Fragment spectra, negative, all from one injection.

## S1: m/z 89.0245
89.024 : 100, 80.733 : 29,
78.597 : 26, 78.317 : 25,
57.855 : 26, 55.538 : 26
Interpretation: Best ion formula, uncertain: C3H5O3-. This scan alone may not settle the call. Much of the strong signal is not assigned to this ion. Retention time: 2.6 min. Energy setting: 57.

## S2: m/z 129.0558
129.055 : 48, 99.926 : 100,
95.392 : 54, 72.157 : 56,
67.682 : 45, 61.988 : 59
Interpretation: Best ion formula, uncertain: C6H9O3-. Much of the strong signal is not assigned to this ion. Retention time: 2.6 min. Energy setting: 57.

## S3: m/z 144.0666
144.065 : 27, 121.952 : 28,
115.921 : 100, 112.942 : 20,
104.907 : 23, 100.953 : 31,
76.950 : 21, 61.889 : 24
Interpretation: Best ion formula, uncertain: C6H10NO3-. This scan alone may not settle the call. Much of the strong signal is not assigned to this ion. Retention time: 2.6 min. Energy setting: 57.

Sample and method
Study organism: Eggerthella lenta
Instrument: Thermo Q Exactive HF hybrid Orbitrap
Sample metadata: time point: TP4; strain: c; material: Bacterial culture supernatant; sample: HR_c_TP4i_1; chromatography: HILIC; ACQUITY UPLC BEH Amide (150 x 2.1mm,1.7um); arg group: HR
Data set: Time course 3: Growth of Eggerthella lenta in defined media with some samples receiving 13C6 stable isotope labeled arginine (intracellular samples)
